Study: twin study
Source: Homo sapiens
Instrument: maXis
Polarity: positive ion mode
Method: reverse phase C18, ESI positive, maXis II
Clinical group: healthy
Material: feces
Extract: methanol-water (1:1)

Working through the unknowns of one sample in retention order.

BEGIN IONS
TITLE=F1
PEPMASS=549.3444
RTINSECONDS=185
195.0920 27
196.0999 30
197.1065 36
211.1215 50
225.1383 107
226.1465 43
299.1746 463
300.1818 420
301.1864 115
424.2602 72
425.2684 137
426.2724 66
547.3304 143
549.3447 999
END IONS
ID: Ion C32H45N4O4+, likely [M+H]+ of C32H44N4O4; structure open. Class: Tetrapyrroles and derivatives. This scan alone may not settle the call. Estimated probability 0.82.
Peak assignments: 197.1065 C13H13N2+; 211.1215 C14H15N2+; 225.1383 C15H17N2+; 299.1746 C18H23N2O2+; 424.2602 C30H34NO+; 549.3447 C32H45N4O4+ (precursor)

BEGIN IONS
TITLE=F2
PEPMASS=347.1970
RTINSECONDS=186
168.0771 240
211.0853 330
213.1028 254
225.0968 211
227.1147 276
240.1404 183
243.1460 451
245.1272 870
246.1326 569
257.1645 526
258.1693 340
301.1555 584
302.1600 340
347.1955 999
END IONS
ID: Ion formula probably C19H27N2O4+. This scan alone may not settle the call. Estimated probability 0.74.
Peak assignments: 227.1147 C14H15N2O+; 243.1460 C15H19N2O+; 245.1272 C14H17N2O2+; 257.1645 C16H21N2O+; 258.1693 C13H24NO4+; 347.1955 C19H27N2O4+ (precursor)

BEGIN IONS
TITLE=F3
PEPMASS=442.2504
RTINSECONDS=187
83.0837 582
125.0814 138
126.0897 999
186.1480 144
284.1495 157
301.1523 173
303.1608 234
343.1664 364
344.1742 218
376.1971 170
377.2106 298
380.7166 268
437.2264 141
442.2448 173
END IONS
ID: Fragments with one fitting formula: 83.0837 C6H11+.

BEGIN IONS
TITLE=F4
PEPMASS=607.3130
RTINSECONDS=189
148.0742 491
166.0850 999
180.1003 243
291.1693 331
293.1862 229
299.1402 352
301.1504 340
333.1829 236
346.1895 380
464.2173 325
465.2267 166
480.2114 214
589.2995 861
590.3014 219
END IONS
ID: Ion formula probably C33H43N4O7+. Class: Tetrapyrroles and derivatives. This scan alone may not settle the call. Estimated probability 0.86.
Peak assignments: 148.0742 C9H10NO+; 166.0850 C9H12NO2+; 180.1003 C10H14NO2+; 291.1693 C16H23N2O3+; 299.1402 C22H19O+; 333.1829 C23H25O2+; 346.1895 C22H24N3O+; 589.2995 C33H41N4O6+

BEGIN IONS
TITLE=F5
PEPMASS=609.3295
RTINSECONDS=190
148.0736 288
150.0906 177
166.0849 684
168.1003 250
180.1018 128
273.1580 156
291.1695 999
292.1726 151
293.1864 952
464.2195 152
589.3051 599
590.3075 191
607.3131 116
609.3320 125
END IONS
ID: Ion C33H45N4O7+, likely [M+H]+ of C33H44N4O7; structure open. Estimated probability 0.82.
Peak assignments: 150.0906 C9H12NO+; 166.0849 C9H12NO2+; 168.1003 C9H14NO2+; 180.1018 C10H14NO2+; 273.1580 C16H21N2O2+; 291.1695 C16H23N2O3+; 464.2195 C31H30NO3+

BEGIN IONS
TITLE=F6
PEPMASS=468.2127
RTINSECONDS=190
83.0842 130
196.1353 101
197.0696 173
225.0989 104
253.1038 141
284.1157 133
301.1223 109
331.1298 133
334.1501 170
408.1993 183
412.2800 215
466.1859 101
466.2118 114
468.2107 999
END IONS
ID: Ion formula probably C25H30N3O6+. This scan alone may not settle the call. Estimated probability 0.76.
Peak assignments: 83.0842 C6H11+; 197.0696 C12H9N2O+; 225.0989 C14H13N2O+; 301.1223 C21H17O2+; 331.1298 C22H19O3+; 468.2107 C25H30N3O6+ (precursor)

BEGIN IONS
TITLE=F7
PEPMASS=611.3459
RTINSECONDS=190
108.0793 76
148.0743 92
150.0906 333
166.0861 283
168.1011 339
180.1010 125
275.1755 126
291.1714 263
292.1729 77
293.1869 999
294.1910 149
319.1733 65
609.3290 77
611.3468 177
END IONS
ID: Ion C33H47N4O7+, likely [M+H]+ of C33H46N4O7; structure open. Estimated probability 0.81.
Peak assignments: 108.0793 C7H10N+; 148.0743 C9H10NO+; 150.0906 C9H12NO+; 166.0861 C9H12NO2+; 168.1011 C9H14NO2+; 180.1010 C10H14NO2+; 291.1714 C21H23O+; 293.1869 C21H25O+; 611.3468 C33H47N4O7+ (precursor)

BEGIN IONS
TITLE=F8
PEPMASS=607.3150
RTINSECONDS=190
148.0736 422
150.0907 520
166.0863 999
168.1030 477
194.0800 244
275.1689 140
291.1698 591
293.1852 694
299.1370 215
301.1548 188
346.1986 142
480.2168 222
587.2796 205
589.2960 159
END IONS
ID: Ion C33H43N4O7+, likely [M+H]+ of C33H42N4O7; structure open. Estimated probability 0.72.
Peak assignments: 148.0736 C9H10NO+; 150.0907 C9H12NO+; 166.0863 C9H12NO2+; 194.0800 C10H12NO3+; 275.1689 C11H23N4O4+; 291.1698 C16H23N2O3+; 293.1852 C16H25N2O3+; 299.1370 C17H19N2O3+; 346.1986 C20H28NO4+; 480.2168 C31H30NO4+; 589.2960 C33H41N4O6+

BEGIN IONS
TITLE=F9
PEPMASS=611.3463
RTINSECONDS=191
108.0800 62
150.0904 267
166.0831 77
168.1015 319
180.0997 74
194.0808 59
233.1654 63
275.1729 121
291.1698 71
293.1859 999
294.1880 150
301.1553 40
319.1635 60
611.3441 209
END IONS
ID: Ion C33H47N4O7+, likely [M+H]+ of C33H46N4O7; structure open. Class: Tetrapyrroles and derivatives. Estimated probability 0.82.
Peak assignments: 108.0800 C7H10N+; 150.0904 C9H12NO+; 168.1015 C9H14NO2+; 180.0997 C10H14NO2+; 194.0808 C10H12NO3+; 275.1729 C16H23N2O2+; 319.1635 C17H23N2O4+; 611.3441 C33H47N4O7+ (precursor)

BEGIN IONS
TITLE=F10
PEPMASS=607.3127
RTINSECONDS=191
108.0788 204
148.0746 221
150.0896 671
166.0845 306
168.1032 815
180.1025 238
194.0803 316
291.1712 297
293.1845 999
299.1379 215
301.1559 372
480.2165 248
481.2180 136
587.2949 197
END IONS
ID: Ion C33H43N4O7+, likely [M+H]+ of C33H42N4O7; structure open. Estimated probability 0.70.
Peak assignments: 108.0788 C7H10N+; 148.0746 C9H10NO+; 150.0896 C9H12NO+; 166.0845 C9H12NO2+; 194.0803 C10H12NO3+; 291.1712 C21H23O+; 293.1845 C16H25N2O3+; 299.1379 C17H19N2O3+; 301.1559 C22H21O+; 480.2165 C31H30NO4+; 481.2180 C28H33O7+

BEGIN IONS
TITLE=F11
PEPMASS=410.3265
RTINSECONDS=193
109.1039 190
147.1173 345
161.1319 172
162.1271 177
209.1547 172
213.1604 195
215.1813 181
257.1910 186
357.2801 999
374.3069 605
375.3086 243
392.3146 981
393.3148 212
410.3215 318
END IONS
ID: Ion formula probably C24H44NO4+.

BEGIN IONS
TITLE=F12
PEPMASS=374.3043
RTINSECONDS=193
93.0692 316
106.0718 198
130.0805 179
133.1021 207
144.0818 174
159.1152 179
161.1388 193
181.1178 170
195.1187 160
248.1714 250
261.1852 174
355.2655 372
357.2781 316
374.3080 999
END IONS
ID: Precursor loses NH3 to 357.2781. Fragments with one fitting formula: 161.1388 C6H17N4O+, 93.0692 C7H9+.

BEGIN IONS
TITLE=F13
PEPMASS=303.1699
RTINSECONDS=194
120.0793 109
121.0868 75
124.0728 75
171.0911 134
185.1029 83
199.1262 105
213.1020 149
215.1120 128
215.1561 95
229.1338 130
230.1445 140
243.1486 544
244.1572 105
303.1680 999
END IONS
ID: Ion formula probably C17H23N2O3+. May be an in-source fragment. Estimated probability 0.62.
Peak assignments: 120.0793 C8H10N+; 171.0911 C11H11N2+; 213.1020 C13H13N2O+; 229.1338 C14H17N2O+; 243.1486 C15H19N2O+; 303.1680 C17H23N2O3+ (precursor)

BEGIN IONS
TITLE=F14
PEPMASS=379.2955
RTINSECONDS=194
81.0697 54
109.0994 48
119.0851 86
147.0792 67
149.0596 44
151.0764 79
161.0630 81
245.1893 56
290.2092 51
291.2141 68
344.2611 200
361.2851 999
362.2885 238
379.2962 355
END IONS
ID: Ion formula probably C22H39N2O3+. This scan alone may not settle the call. Estimated probability 0.77.
Peak assignments: 81.0697 C6H9+; 109.0994 C8H13+; 119.0851 C9H11+; 147.0792 C10H11O+; 149.0596 C9H9O2+; 245.1893 C17H25O+; 290.2092 C18H28NO2+; 361.2851 C22H37N2O2+; 379.2962 C22H39N2O3+ (precursor)

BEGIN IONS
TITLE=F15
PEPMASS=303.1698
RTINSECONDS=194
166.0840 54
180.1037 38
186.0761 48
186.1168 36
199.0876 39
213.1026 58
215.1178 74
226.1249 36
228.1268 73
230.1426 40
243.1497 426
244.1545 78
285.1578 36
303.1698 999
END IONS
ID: Ion formula probably C17H23N2O3+. This scan alone may not settle the call.

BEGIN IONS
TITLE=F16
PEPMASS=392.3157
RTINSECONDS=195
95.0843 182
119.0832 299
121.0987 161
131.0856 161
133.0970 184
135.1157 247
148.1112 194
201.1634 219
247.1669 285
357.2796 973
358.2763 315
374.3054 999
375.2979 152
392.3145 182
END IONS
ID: Ion formula probably C24H42NO3+.

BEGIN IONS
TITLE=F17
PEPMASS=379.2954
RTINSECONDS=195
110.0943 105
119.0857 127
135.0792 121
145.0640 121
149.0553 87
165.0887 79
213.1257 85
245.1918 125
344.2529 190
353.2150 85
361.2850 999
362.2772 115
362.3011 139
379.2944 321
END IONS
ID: Ion formula probably C22H39N2O3+. This scan alone may not settle the call. Estimated probability 0.75.
Peak assignments: 110.0943 C7H12N+; 119.0857 C9H11+; 135.0792 C9H11O+; 145.0640 C10H9O+; 165.0887 C10H13O2+; 361.2850 C22H37N2O2+; 379.2944 C22H39N2O3+ (precursor)

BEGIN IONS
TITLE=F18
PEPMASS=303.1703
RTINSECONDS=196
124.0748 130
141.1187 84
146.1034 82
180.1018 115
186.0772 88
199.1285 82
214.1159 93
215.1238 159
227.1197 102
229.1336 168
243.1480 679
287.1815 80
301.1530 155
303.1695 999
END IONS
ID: Ion C17H23N2O3+, likely [M+H]+ of C17H22N2O3; structure open. This scan alone may not settle the call. Estimated probability 0.74.
Peak assignments: 124.0748 C7H10NO+; 180.1018 C10H14NO2+; 229.1336 C14H17N2O+; 243.1480 C15H19N2O+; 303.1695 C17H23N2O3+ (precursor)

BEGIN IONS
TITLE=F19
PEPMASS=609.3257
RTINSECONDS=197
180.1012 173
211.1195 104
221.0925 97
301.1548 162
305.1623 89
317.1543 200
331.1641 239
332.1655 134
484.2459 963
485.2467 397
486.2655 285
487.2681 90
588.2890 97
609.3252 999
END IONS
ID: Ion C33H45N4O7+, likely [M+H]+ of C33H44N4O7; structure open. This scan alone may not settle the call. Estimated probability 0.76.
Peak assignments: 180.1012 C10H14NO2+; 305.1623 C20H21N2O+; 332.1655 C15H26NO7+; 484.2459 C31H34NO4+

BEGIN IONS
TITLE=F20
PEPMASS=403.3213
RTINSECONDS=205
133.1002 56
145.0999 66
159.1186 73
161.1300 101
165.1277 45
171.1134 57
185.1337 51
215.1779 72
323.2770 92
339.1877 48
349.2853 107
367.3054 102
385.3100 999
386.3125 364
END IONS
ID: Ion C26H43O3+, likely [M+H]+ of C26H42O3; structure open. Estimated probability 0.76.
Peak assignments: 133.1002 C10H13+; 145.0999 C11H13+; 161.1300 C12H17+; 215.1779 C16H23+; 349.2853 C26H37+; 385.3100 C26H41O2+

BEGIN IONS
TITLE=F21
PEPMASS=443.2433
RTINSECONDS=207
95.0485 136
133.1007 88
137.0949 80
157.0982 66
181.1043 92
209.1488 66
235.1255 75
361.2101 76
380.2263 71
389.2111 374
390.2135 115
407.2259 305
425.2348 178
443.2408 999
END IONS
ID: Ion formula probably C26H35O6+. This scan alone may not settle the call.

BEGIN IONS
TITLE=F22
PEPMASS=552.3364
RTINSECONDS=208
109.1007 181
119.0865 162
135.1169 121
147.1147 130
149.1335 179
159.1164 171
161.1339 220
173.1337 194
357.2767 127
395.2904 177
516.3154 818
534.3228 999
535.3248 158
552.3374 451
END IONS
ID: Ion formula probably C30H50NO6S+. This scan alone may not settle the call. Estimated probability 0.71.
Peak assignments: 109.1007 C8H13+; 135.1169 C10H15+; 147.1147 C11H15+; 159.1164 C12H15+; 161.1339 C9H21S+; 173.1337 C10H21S+; 395.2904 C27H39O2+; 534.3228 C30H48NO5S+; 552.3374 C30H50NO6S+ (precursor)

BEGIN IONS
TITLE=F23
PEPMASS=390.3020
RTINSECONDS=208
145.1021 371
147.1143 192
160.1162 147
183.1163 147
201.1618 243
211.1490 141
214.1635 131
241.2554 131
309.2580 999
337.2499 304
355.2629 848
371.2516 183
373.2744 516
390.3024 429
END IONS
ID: Ion formula probably C21H44NO3S+. Estimated probability 0.55.
Peak assignments: 201.1618 C15H21+; 211.1490 C13H23S+; 309.2580 C20H37S+; 355.2629 C21H39O2S+; 373.2744 C21H41O3S+; 390.3024 C21H44NO3S+ (precursor)

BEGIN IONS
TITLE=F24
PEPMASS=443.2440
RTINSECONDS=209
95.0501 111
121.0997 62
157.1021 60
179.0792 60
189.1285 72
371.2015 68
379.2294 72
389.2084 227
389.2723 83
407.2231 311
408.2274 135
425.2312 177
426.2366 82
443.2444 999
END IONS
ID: Precursor loses H2O to 425.2312, 2 H2O to 407.2231, CH2O2 + H2O to 379.2294.

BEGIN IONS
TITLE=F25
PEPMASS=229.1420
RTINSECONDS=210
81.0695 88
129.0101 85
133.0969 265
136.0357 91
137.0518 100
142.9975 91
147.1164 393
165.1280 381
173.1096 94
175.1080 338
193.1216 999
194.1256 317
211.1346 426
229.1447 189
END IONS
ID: Composition C12H21O4+; not identified further. This scan alone may not settle the call.

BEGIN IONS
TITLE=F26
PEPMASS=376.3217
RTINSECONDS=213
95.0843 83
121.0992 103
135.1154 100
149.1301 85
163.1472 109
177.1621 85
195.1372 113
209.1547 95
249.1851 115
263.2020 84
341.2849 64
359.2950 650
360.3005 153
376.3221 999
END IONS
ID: Ranked ion formulas (unconfirmed): C24H42NO2+, score 0.65. The first would be C24H41NO2 as [M+H]+. Assuming C24H42NO2+: fragments: 359.2950 C24H39O2+, 249.1851 C16H25O2+, 195.1372 C12H19O2+, 177.1621 C13H21+, 163.1472 C12H19+, 149.1301 C11H17+, 135.1154 C10H15+, 121.0992 C9H13+, 95.0843 C7H11+. Precursor loses NH3 to 359.2950.

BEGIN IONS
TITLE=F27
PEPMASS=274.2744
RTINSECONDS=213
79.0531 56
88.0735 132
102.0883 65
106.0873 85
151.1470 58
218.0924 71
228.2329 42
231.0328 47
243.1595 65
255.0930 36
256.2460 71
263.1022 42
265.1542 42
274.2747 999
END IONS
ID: Ion formula probably C16H36NO2+.

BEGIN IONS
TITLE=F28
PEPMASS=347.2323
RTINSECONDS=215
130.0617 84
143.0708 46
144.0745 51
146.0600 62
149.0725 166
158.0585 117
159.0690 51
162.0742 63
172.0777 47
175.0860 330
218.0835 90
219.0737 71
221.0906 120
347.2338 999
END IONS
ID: Ion C20H31N2O3+, likely [M+H]+ of C20H30N2O3; structure open. This scan alone may not settle the call. Estimated probability 0.73.
Peak assignments: 146.0600 C9H8NO+; 158.0585 C10H8NO+; 175.0860 C10H11N2O+; 219.0737 C11H11N2O3+; 221.0906 C11H13N2O3+; 347.2338 C20H31N2O3+ (precursor)

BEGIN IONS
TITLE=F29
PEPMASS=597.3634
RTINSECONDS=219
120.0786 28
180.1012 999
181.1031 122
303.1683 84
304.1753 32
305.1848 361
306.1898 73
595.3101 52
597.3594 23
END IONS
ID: Likely Stercobilinogen, CCC1C(=O)NC(Cc2[nH]c(Cc3[nH]c(CC4NC(=O)C(C)C4CC)c(C)c3CCC(=O)O)c(CCC(=O)O)c2C)C1C (C33H48N4O6, [M+H]+). Class: Tetrapyrroles and derivatives. Estimated probability 0.72.
Ranked candidates for C33H48N4O6 [M+H]+: Stercobilinogen, CCC1C(=O)NC(Cc2[nH]c(Cc3[nH]c(CC4NC(=O)C(C)C4CC)c(C)c3CCC(=O)O)c(CCC(=O)O)c2C)C1C 0.72; something else 0.28
Peak assignments: 180.1012 C10H14NO2+; 303.1683 C17H23N2O3+; 305.1848 C17H25N2O3+; 597.3594 C33H49N4O6+ (precursor)
